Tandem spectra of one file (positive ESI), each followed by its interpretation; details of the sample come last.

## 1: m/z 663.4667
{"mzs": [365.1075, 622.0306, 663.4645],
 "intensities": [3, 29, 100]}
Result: Tentative composition C33H68NaO11+. This ion alone may not settle the call. Eluted at 8.1 min.

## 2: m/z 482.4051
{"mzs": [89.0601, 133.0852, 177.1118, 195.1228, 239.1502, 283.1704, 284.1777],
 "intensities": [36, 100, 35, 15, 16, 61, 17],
 "label": ["", "", "", "C8H19O5+", "", "", ""]}
Result: Ion C25H56NO7+, likely [M+NH4]+ of C25H52O7; structure open. Class: Organooxygen compounds. Eluted at 8.2 min.
Structure candidates for C25H52O7 [M+NH4]+, most likely first: CCCCCCCCCCCCCOCCOCCOCCOCCOCCOCCO 0.24 | CCCCCCCCCCCC(C)OCCOCCOCCOCCOCCOCCO (in silico) 0.08 | other 0.68

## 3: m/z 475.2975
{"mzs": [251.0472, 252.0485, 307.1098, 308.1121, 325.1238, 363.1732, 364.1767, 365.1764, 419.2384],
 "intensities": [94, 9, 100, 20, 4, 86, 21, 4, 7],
 "label": ["", "", "C16H20O4P+ (loss of C12H24)", "", "", "", "", "", ""]}
Result: Tentative composition C28H44O4P+. This ion alone may not settle the call. Eluted at 8.3 min.

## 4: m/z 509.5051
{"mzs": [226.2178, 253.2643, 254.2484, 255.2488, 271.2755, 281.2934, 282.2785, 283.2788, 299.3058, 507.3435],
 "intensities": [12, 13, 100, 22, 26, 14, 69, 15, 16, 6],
 "label": ["", "C16H33N2+", "C16H32NO+", "", "", "C18H37N2+", "C18H36NO+", "", "C18H39N2O+", ""]}
Result: [M+H]+ of C32H64N2O2; a weak lead is N-[2-(tetradecanoylamino)ethyl]hexadecanamide, CCCCCCCCCCCCCCCC(=O)NCCNC(=O)CCCCCCCCCCCCC or something close to it. Class: Fatty Acyls. Eluted at 11.2 min.
Structure candidates for C32H64N2O2 [M+H]+, most likely first: N-[2-(tetradecanoylamino)ethyl]hexadecanamide, CCCCCCCCCCCCCCCC(=O)NCCNC(=O)CCCCCCCCCCCCC 0.50 | other 0.50

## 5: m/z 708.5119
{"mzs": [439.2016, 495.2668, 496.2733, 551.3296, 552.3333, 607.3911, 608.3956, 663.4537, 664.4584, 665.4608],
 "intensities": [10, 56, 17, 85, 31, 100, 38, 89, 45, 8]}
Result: Mass differences fit C2H7N to 663.4537. Formula candidates: C44H71NO4P+ 0.09. Eluted at 11.8 min.

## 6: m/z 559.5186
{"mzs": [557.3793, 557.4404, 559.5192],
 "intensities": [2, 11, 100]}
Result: The ion is C34H68N2NaO2+. This ion alone may not settle the call. Eluted at 11.9 min.

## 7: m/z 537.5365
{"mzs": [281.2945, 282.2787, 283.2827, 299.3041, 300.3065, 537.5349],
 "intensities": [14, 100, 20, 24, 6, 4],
 "label": ["C18H37N2+", "C18H36NO+", "", "C18H39N2O+", "", "precursor"]}
Result: [M+H]+ of C34H68N2O2; a weak lead is N-[2-(hexadecanoylamino)ethyl]hexadecanamide, CCCCCCCCCCCCCCCC(=O)NCCNC(=O)CCCCCCCCCCCCCCC or something close to it. Class: Fatty Acyls. Eluted at 12.0 min.
Structure candidates for C34H68N2O2 [M+H]+, most likely first: N-[2-(hexadecanoylamino)ethyl]hexadecanamide, CCCCCCCCCCCCCCCC(=O)NCCNC(=O)CCCCCCCCCCCCCCC 0.68 | other 0.32

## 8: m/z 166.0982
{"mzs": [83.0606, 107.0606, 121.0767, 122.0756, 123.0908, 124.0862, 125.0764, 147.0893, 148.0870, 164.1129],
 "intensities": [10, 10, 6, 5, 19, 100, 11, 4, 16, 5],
 "label": ["C4H7N2+ (loss of C4H5NO)", "C6H7N2+ (loss of C2H5NO)", "C7H9N2+ (loss of CH3NO)", "", "C7H11N2+ (loss of HNCO)", "C6H10N3+ (loss of C2H2O)", "", "", "C8H10N3+ (loss of H2O)", ""]}
Result: Ion C8H12N3O+, likely [M+H]+ of C8H11N3O; structure open. Eluted at 13.1 min.
Structure candidates for C8H11N3O [M+H]+, most likely first: N-(2,4-diaminophenyl)acetamide, CC(=O)Nc1ccc(N)cc1N 0.06 | CC(=O)Nc1ccc(C)c(N)n1 (in silico) 0.05 | CC(=O)Nc1nc(N)ccc1C (in silico) 0.04 | CC(=O)Nc1cc(C)cc(N)n1 (in silico) 0.04 | other 0.81

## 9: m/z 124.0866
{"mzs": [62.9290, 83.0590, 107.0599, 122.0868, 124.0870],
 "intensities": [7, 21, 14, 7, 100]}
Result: The ion is C6H10N3+. A better scan would help confirm this. Eluted at 13.1 min.

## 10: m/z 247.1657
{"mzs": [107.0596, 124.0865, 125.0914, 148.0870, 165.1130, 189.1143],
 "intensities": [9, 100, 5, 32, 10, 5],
 "label": ["C6H7N2+ (loss of C6H12N4)", "C6H10N3+ (loss of C6H9N3)", "", "C8H10N3+ (loss of C4H9N3)", "C8H13N4+ (loss of C4H6N2)", ""]}
Result: Tentative composition C12H19N6+. Eluted at 13.1 min.

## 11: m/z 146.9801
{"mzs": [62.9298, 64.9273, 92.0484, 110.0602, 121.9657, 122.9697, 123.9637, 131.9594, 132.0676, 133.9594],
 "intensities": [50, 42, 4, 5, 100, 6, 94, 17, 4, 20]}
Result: Likely inorganic or metal-containing ion. Eluted at 13.2 min.

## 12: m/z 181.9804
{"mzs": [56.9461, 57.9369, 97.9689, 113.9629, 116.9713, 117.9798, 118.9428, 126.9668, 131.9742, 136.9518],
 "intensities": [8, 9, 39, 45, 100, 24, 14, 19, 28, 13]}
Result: Likely inorganic or metal-containing ion. Eluted at 13.3 min.

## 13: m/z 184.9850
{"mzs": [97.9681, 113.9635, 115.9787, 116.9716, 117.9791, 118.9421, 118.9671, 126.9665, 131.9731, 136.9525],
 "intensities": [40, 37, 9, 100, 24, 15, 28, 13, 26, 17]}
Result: Likely inorganic or metal-containing ion. A better scan would help confirm this. Eluted at 13.3 min.

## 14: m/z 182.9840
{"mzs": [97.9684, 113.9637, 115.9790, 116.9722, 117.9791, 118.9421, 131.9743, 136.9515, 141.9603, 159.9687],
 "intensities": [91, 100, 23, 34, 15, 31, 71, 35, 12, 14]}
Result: Likely inorganic or metal-containing ion. Eluted at 13.4 min.

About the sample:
Instrument: maXis
Study design: Untargeted LC-MS/MS metabolomics of non-fermented liquid foods and beverages such as sauces, juices, milks and sodas, from the Global FoodOmics project. Samples are ethanol extracts of diverse food items, with blanks and a standard mix as controls.
Run type: blank
Method: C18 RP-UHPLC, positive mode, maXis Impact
Title: GFOP - Food - Plate8 normalLQ
MassIVE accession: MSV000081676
